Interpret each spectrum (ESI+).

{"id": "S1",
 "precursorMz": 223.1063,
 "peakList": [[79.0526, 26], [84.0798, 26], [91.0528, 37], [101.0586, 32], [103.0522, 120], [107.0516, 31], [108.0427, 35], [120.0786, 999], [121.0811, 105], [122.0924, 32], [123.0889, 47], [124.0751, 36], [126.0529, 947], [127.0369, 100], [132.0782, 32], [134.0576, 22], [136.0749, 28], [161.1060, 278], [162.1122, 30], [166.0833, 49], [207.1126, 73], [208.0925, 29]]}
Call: C11H15N2O3+; most likely C11H14N2O3 as [M+H]+. No structure assigned. Likely class: Carboxylic acids and derivatives. Estimated probability 0.90. Eluted at 0.8 min.
Assigned peaks: 103.0522 = C8H7+; 120.0786 = C8H10N+; 126.0529 = C6H8NO2+ loss of C5H7NO; 127.0369 = C6H7O3+ loss of C5H8N2; 161.1060 = C10H13N2+ loss of CH2O3; 166.0833 = C9H12NO2+ loss of C2H3NO
Possible structures for C11H14N2O3 [M+H]+ (probability): Glycyl-phenylalanine, NCC(=O)NC(Cc1ccccc1)C(=O)O, p=0.43; none of these, p=0.57

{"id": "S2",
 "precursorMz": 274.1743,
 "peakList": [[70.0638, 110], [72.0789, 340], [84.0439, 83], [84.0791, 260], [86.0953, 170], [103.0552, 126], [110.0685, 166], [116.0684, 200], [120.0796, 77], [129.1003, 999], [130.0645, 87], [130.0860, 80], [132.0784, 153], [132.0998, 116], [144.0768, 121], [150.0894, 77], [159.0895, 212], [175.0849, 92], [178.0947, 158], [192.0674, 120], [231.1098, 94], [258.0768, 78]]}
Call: Tentative composition C12H24N3O4+. This scan alone may not settle the call. Estimated probability 0.69. Eluted at 0.8 min.
Assigned peaks: 70.0638 = C4H8N+; 72.0789 = C4H10N+; 84.0439 = C4H6NO+; 84.0791 = C5H10N+; 86.0953 = C5H12N+; 116.0684 = C5H10NO2+; 120.0796 = C8H10N+; 129.1003 = C6H13N2O+; 130.0645 = C9H8N+; 130.0860 = C6H12NO2+; 132.0784 = C9H10N+; 132.0998 = C6H14NO2+; 150.0894 = C9H12NO+; 159.0895 = C10H11N2+; 175.0849 = C10H11N2O+ loss of C2H13NO3; 178.0947 = C9H12N3O+ loss of C3H12O3

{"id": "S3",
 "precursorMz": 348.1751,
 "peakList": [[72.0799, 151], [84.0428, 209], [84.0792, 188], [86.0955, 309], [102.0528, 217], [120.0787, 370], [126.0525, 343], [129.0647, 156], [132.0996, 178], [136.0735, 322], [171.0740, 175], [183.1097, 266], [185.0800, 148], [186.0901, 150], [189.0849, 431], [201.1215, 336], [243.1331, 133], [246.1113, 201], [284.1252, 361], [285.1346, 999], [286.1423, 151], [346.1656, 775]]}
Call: C14H26N3O7+; most likely C14H25N3O7 as [M+H]+. No structure assigned. Estimated probability 0.91. Eluted at 0.9 min.
Assigned peaks: 72.0799 = C4H10N+; 84.0428 = C4H6NO+; 84.0792 = C5H10N+; 86.0955 = C5H12N+; 102.0528 = C4H8NO2+; 120.0787 = C8H10N+; 126.0525 = C6H8NO2+; 129.0647 = C5H9N2O2+; 132.0996 = C6H14NO2+; 136.0735 = C8H10NO+; 171.0740 = C7H11N2O3+; 183.1097 = C9H15N2O2+; 185.0800 = C9H13O4+; 186.0901 = C12H12NO+; 189.0849 = C7H13N2O4+; 201.1215 = C9H17N2O3+; 243.1331 = C11H19N2O4+
Possible structures for C14H25N3O7 [M+H]+ (probability): Ser-Glu-Ile, CCC(C)C(NC(=O)C(CCC(=O)O)NC(=O)C(N)CO)C(=O)O, p=0.08; Ser-Glu-Leu, CC(C)CC(NC(=O)C(CCC(=O)O)NC(=O)C(N)CO)C(=O)O, p=0.03; none of these, p=0.89

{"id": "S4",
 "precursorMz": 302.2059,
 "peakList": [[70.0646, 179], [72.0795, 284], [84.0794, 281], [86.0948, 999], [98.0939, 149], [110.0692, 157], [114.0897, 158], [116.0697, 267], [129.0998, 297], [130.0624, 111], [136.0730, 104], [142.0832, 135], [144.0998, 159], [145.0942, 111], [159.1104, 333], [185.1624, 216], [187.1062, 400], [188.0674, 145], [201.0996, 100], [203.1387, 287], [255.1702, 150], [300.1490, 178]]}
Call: C14H28N3O4+; most likely C14H27N3O4 as [M+H]+. No structure assigned. This scan alone may not settle the call. Estimated probability 0.91. Eluted at 0.9 min.
Assigned peaks: 70.0646 = C4H8N+; 72.0795 = C4H10N+; 84.0794 = C5H10N+; 86.0948 = C5H12N+; 110.0692 = C5H8N3+; 114.0897 = C6H12NO+; 116.0697 = C5H10NO2+; 129.0998 = C6H13N2O+; 130.0624 = C9H8N+; 136.0730 = C8H10NO+; 144.0998 = C7H14NO2+; 145.0942 = C6H13N2O2+; 159.1104 = C7H15N2O2+; 185.1624 = C10H21N2O+; 187.1062 = C8H15N2O3+
Possible structures for C14H27N3O4 [M+H]+ (probability): Val-Ile-Ala, CCC(C)C(NC(=O)C(N)C(C)C)C(=O)NC(C)C(=O)O, p=0.06; Leu-Val-Ala, CC(C)CC(N)C(=O)NC(C(=O)NC(C)C(=O)O)C(C)C, p=0.05; Ile-Val-Ala, CCC(C)C(N)C(=O)NC(C(=O)NC(C)C(=O)O)C(C)C, p=0.05; Leu-Ala-Val, CC(C)CC(N)C(=O)NC(C)C(=O)NC(C(=O)O)C(C)C, p=0.04; none of these, p=0.80

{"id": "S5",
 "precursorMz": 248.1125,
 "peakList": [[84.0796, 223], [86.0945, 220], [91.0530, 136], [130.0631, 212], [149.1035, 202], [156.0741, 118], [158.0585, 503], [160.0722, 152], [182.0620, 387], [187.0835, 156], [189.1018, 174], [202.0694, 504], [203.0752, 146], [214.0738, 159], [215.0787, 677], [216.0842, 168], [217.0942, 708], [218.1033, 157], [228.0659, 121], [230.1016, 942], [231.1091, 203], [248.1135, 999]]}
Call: Tentative composition C11H14N5O2+. Estimated probability 0.55. Eluted at 0.9 min.
Assigned peaks: 84.0796 = C5H10N+; 91.0530 = C7H7+; 130.0631 = C9H8N+; 156.0741 = C6H10N3O2+ loss of C5H4N2; 202.0694 = C9H8N5O+ loss of C2H6O; 230.1016 = C11H12N5O+ loss of H2O; 248.1135 = C11H14N5O2+ precursor
Possible structures for C11H13N5O2 [M+H]+ (probability): CC(CO)c1cn2c3nc[nH]c3c(=O)n(C)c2n1 (in silico), p=0.13; none of these, p=0.87

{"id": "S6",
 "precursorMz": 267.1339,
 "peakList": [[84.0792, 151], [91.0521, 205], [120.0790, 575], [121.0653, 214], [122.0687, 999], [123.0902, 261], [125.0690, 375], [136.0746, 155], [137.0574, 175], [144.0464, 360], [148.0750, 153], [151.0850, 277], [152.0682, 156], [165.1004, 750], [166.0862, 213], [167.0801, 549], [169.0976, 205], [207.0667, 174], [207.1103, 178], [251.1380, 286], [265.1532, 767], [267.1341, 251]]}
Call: Tentative composition C13H19N2O4+. Estimated probability 0.65. Eluted at 0.9 min.
Assigned peaks: 84.0792 = C5H10N+; 91.0521 = C7H7+; 120.0790 = C8H10N+; 123.0902 = C7H11N2+; 125.0690 = C6H9N2O+; 136.0746 = C8H10NO+; 137.0574 = C8H9O2+; 148.0750 = C9H10NO+; 151.0850 = C8H11N2O+; 152.0682 = C8H10NO2+; 165.1004 = C9H13N2O+; 167.0801 = C8H11N2O2+; 207.1103 = C11H15N2O2+ loss of C2H4O2; 267.1341 = C13H19N2O4+ precursor
Possible structures for C13H18N2O4 [M+H]+ (probability): H-Thr-Phe-OH, CC(O)C(N)C(=O)NC(Cc1ccccc1)C(=O)O, p=0.18; none of these, p=0.82

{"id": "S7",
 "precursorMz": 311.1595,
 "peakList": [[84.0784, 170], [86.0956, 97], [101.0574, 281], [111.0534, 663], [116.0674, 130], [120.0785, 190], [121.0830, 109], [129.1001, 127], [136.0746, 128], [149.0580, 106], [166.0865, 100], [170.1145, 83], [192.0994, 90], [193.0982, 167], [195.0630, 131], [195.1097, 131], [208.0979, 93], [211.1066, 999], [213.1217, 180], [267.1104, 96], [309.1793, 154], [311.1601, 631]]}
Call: Fragments with one fitting formula: 86.0956 C5H12N+. Eluted at 0.9 min.

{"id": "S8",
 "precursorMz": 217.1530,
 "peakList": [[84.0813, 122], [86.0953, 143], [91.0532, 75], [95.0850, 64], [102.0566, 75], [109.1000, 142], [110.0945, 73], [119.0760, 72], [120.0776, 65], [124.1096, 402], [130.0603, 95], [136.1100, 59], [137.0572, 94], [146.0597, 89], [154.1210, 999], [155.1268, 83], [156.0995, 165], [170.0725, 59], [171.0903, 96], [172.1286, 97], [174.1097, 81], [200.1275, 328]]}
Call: Tentative composition C10H21N2O3+. Estimated probability 0.66. Eluted at 1.0 min.
Assigned peaks: 86.0953 = C5H12N+; 91.0532 = C7H7+; 95.0850 = C7H11+; 109.1000 = C8H13+; 110.0945 = C7H12N+; 124.1096 = C8H14N+ loss of C2H7NO3; 136.1100 = C9H14N+ loss of CH7NO3; 154.1210 = C9H16NO+ loss of CH5NO2; 156.0995 = C8H14NO2+ loss of C2H7NO; 174.1097 = C8H16NO3+ loss of C2H5N; 200.1275 = C10H18NO3+ loss of NH3

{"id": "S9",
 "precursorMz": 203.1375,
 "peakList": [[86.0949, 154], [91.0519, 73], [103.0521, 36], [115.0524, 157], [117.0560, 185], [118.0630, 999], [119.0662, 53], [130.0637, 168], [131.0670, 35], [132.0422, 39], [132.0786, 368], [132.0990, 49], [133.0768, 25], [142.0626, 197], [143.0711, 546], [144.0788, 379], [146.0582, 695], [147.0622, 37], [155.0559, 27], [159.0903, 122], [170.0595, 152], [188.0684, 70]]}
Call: [M+H]+ of C9H18N2O3; a weak lead is Ala-Leu, CC(C)CC(NC(=O)C(C)N)C(=O)O or something close to it. Eluted at 1.0 min.

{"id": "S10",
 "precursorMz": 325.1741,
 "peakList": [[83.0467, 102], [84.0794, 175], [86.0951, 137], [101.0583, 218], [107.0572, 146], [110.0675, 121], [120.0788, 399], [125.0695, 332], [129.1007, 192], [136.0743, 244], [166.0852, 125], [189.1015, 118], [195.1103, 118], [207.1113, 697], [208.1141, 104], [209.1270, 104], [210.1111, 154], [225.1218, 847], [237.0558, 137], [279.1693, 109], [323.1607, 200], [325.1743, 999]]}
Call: Tentative composition C16H25N2O5+. This spectrum alone may not be enough to confirm it. Estimated probability 0.75. Eluted at 1.0 min.
Assigned peaks: 84.0794 = C5H10N+; 86.0951 = C5H12N+; 101.0583 = C5H9O2+; 120.0788 = C8H10N+; 125.0695 = C6H9N2O+; 129.1007 = C6H13N2O+; 136.0743 = C8H10NO+; 166.0852 = C9H12NO2+; 189.1015 = C11H13N2O+; 195.1103 = C10H15N2O2+; 207.1113 = C11H15N2O2+; 209.1270 = C11H17N2O2+; 210.1111 = C11H16NO3+; 225.1218 = C11H17N2O3+; 279.1693 = C15H23N2O3+ loss of CH2O2; 325.1743 = C16H25N2O5+ precursor

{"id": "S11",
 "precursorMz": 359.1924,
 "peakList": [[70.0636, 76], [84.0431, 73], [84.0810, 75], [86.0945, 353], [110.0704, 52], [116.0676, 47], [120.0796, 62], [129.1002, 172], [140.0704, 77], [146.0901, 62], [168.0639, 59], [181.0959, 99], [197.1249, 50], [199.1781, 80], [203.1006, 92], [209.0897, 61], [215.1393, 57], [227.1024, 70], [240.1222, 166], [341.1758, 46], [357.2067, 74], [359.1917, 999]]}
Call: Fragments with one fitting formula: 140.0704 C7H10NO2+, 120.0796 C8H10N+, 86.0945 C5H12N+, 84.0810 C5H10N+, 70.0636 C4H8N+. Often a marker: 120.0796 (phenylalanine immonium), 86.0945 (leucine or isoleucine immonium), 84.0810 (lysine or pipecolate immonium); isomers are possible. Eluted at 1.1 min.

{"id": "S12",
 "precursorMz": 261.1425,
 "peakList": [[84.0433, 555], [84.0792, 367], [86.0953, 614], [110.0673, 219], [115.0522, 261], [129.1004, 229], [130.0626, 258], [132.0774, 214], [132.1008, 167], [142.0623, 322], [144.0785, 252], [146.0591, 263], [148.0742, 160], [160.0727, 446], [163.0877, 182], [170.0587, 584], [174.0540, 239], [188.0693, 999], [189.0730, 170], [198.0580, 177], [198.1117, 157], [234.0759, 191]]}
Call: Tentative composition C11H21N2O5+. This scan alone may not settle the call. Estimated probability 0.89. Eluted at 1.1 min.
Assigned peaks: 84.0433 = C4H6NO+; 84.0792 = C5H10N+; 86.0953 = C5H12N+; 115.0522 = C9H7+; 129.1004 = C6H13N2O+; 130.0626 = C9H8N+; 132.1008 = C6H14NO2+; 142.0623 = C10H8N+; 144.0785 = C10H10N+; 146.0591 = C9H8NO+; 148.0742 = C9H10NO+; 160.0727 = C10H10NO+; 198.1117 = C10H16NO3+ loss of CH5NO2

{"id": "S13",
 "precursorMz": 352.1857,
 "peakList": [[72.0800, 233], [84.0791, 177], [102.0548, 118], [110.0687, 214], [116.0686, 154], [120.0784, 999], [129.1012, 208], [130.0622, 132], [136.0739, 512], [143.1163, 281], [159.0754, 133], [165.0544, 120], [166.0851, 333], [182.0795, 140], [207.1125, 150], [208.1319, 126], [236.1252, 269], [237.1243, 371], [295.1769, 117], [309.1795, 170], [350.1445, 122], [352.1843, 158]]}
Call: C17H26N3O5+; most likely C17H25N3O5 as [M+H]+. No structure assigned. Estimated probability 0.89. Eluted at 1.1 min.
Assigned peaks: 72.0800 = C4H10N+; 84.0791 = C5H10N+; 102.0548 = C4H8NO2+; 110.0687 = C5H8N3+; 116.0686 = C5H10NO2+; 120.0784 = C8H10N+; 129.1012 = C6H13N2O+; 136.0739 = C8H10NO+; 143.1163 = C7H15N2O+; 159.0754 = C6H11N2O3+; 166.0851 = C9H12NO2+; 182.0795 = C9H12NO3+; 208.1319 = C12H18NO2+; 236.1252 = C13H18NO3+; 309.1795 = C16H25N2O4+ loss of HNCO; 352.1843 = C17H26N3O5+ precursor

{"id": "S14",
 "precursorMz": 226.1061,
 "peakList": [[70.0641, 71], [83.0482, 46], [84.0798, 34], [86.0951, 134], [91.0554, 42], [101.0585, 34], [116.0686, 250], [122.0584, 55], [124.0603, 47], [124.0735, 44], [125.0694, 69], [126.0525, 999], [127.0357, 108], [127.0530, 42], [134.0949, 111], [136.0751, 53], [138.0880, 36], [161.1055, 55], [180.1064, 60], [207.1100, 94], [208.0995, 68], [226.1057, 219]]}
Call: C11H16NO4+; most likely C11H15NO4 as [M+H]+. No structure assigned. Estimated probability 0.80. Eluted at 1.2 min.
Assigned peaks: 70.0641 = C4H8N+; 83.0482 = C5H7O+; 86.0951 = C5H12N+; 116.0686 = C5H10NO2+; 122.0584 = C7H8NO+; 124.0603 = C3H10NO4+; 124.0735 = C7H10NO+; 126.0525 = C6H8NO2+; 134.0949 = C9H12N+ loss of C2H4O4; 136.0751 = C8H10NO+ loss of C3H6O3; 226.1057 = C11H16NO4+ precursor

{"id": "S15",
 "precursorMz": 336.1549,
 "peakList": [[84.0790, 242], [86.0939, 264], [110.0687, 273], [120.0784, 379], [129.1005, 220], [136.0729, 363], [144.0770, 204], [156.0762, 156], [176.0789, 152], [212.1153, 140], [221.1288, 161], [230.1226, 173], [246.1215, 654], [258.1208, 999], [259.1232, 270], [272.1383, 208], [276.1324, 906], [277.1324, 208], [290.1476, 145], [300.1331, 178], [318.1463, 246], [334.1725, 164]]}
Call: C16H22N3O5+; most likely C16H21N3O5 as [M+H]+. No structure assigned. Estimated probability 0.82. Eluted at 1.2 min.
Assigned peaks: 84.0790 = C5H10N+; 110.0687 = C5H8N3+; 120.0784 = C8H10N+; 129.1005 = C6H13N2O+; 136.0729 = C8H10NO+; 176.0789 = C9H10N3O+; 212.1153 = C13H14N3+; 246.1215 = C13H16N3O2+ loss of C3H6O3; 258.1208 = C14H16N3O2+ loss of C2H6O3; 272.1383 = C15H18N3O2+ loss of CH2O2 + H2O; 276.1324 = C14H18N3O3+ loss of C2H4O2; 290.1476 = C15H20N3O3+ loss of CH2O2; 300.1331 = C16H18N3O3+ loss of 2 H2O

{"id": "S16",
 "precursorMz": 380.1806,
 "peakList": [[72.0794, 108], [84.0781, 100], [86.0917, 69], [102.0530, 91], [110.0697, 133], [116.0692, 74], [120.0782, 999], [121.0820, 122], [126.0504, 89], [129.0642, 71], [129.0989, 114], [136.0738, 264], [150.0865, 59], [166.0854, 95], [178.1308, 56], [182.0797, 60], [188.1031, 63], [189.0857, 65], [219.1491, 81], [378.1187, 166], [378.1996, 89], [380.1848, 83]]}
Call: C18H26N3O6+; most likely C18H25N3O6 as [M+H]+. No structure assigned. Estimated probability 0.79. Eluted at 1.2 min.
Assigned peaks: 72.0794 = C4H10N+; 102.0530 = C4H8NO2+; 110.0697 = C5H8N3+; 116.0692 = C5H10NO2+; 120.0782 = C8H10N+; 129.0642 = C5H9N2O2+; 136.0738 = C8H10NO+; 150.0865 = C4H12N3O3+; 166.0854 = C9H12NO2+; 178.1308 = C10H16N3+; 182.0797 = C9H12NO3+; 189.0857 = C7H13N2O4+
Possible structures for C18H25N3O6 [M+H]+ (probability): Val-Phe-Asp, CC(C)C(N)C(=O)NC(Cc1ccccc1)C(=O)NC(CC(=O)O)C(=O)O, p=0.20; none of these, p=0.80

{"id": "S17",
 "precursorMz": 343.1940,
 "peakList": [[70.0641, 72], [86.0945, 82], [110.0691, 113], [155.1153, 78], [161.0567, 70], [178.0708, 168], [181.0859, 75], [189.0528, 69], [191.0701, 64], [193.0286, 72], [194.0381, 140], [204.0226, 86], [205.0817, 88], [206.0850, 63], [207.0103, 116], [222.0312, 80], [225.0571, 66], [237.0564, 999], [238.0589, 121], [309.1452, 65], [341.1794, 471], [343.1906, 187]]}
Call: Fragments with one fitting formula: 86.0945 C5H12N+, 70.0641 C4H8N+. Eluted at 1.2 min.

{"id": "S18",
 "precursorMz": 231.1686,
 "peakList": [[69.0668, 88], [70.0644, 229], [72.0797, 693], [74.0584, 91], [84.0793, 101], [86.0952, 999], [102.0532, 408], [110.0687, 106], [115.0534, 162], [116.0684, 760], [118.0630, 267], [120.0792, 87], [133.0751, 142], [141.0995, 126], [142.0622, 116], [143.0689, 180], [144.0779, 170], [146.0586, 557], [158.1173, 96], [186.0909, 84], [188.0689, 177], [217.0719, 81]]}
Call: C11H23N2O3+; most likely C11H22N2O3 as [M+H]+. No structure assigned. Likely class: Carboxylic acids and derivatives. Estimated probability 0.78. Eluted at 1.2 min.
Assigned peaks: 70.0644 = C4H8N+; 72.0797 = C4H10N+; 74.0584 = C3H8NO+; 84.0793 = C5H10N+; 86.0952 = C5H12N+; 102.0532 = C4H8NO2+; 115.0534 = C9H7+; 116.0684 = C5H10NO2+; 118.0630 = C8H8N+; 120.0792 = C8H10N+; 133.0751 = C8H9N2+ loss of C3H14O3; 141.0995 = C7H13N2O+ loss of C4H10O2; 143.0689 = C7H11O3+ loss of C4H12N2

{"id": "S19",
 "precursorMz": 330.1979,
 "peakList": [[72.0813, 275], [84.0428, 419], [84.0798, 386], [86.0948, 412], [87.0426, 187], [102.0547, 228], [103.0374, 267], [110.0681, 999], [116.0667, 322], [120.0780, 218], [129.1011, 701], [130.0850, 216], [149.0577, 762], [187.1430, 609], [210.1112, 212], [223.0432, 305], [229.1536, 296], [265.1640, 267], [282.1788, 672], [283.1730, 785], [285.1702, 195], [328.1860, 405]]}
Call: Fragments with one fitting formula: 103.0374 C4H7O3+, 102.0547 C4H8NO2+, 87.0426 C4H7O2+, 86.0948 C5H12N+, 84.0798 C5H10N+, 72.0813 C4H10N+. Often a marker: 86.0948 (leucine or isoleucine immonium), 84.0798 (lysine or pipecolate immonium); isomers are possible. Eluted at 1.3 min.

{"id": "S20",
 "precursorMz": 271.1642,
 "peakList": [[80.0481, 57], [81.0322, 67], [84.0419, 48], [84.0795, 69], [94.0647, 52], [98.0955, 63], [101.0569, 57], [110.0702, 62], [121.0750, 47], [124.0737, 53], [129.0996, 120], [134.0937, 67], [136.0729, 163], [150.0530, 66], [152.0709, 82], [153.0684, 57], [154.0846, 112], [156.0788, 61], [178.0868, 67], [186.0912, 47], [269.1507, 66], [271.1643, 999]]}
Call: Candidate ion formulas, none certain: C13H23N2O4+ 0.83. If right, neutral C13H22N2O4, [M+H]+. Assuming C13H23N2O4+: main product ions: 156.0788 C11H10N+, 154.0846 C8H12NO2+, 153.0684 C12H9+, 136.0729 C8H10NO+, 134.0937 C9H12N+, 129.0996 C6H13N2O+, 124.0737 C7H10NO+, 121.0750 C7H9N2+, 98.0955 C6H12N+, 94.0647 C6H8N+, 84.0795 C5H10N+, 81.0322 C5H5O+, 80.0481 C5H6N+. Eluted at 1.3 min.

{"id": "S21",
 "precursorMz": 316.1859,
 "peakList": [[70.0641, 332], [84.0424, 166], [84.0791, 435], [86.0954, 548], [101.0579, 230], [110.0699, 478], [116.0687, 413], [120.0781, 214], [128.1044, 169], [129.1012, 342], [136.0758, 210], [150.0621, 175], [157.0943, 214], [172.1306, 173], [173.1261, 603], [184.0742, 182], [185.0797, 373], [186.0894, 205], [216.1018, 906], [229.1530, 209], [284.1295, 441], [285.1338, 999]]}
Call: C14H26N3O5+; most likely C14H25N3O5 as [M+H]+. No structure assigned. Estimated probability 0.76. Eluted at 1.3 min.
Assigned peaks: 70.0641 = C4H8N+; 84.0424 = C4H6NO+; 84.0791 = C5H10N+; 86.0954 = C5H12N+; 101.0579 = C5H9O2+; 110.0699 = C5H8N3+; 116.0687 = C5H10NO2+; 120.0781 = C8H10N+; 128.1044 = C7H14NO+; 129.1012 = C6H13N2O+; 157.0943 = C7H13N2O2+; 172.1306 = C9H18NO2+; 173.1261 = C8H17N2O2+; 184.0742 = C12H10NO+; 185.0797 = C9H13O4+; 186.0894 = C12H12NO+; 229.1530 = C11H21N2O3+ loss of C3H5NO2
Possible structures for C14H25N3O5 [M+H]+ (probability): Thr-Val-Pro, CC(C)C(NC(=O)C(N)C(C)O)C(=O)N1CCCC1C(=O)O, p=0.08; Ser-Ile-Pro, CCC(C)C(NC(=O)C(N)CO)C(=O)N1CCCC1C(=O)O, p=0.04; Leu-Ser-Pro, CC(C)CC(N)C(=O)NC(CO)C(=O)N1CCCC1C(=O)O, p=0.03; none of these, p=0.85

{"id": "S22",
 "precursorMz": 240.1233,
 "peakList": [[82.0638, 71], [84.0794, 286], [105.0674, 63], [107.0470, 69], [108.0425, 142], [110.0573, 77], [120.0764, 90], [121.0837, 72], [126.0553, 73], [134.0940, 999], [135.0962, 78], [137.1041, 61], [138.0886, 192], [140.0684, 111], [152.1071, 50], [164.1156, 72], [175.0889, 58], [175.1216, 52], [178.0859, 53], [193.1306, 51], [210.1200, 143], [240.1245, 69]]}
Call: Tentative composition C12H18NO4+. Estimated probability 0.54. Eluted at 1.3 min.
Assigned peaks: 82.0638 = C5H8N+; 84.0794 = C5H10N+; 105.0674 = C8H9+; 107.0470 = C7H7O+; 108.0425 = C6H6NO+; 121.0837 = C5H13O3+; 134.0940 = C9H12N+; 138.0886 = C8H12NO+; 140.0684 = C7H10NO2+

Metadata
Organism: Homo sapiens
Instrument: maXis
Preparation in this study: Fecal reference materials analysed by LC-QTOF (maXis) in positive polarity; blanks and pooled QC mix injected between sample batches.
Sample: method: positive polarity, maXis Q-TOF; material: homogenized human fecal material
Data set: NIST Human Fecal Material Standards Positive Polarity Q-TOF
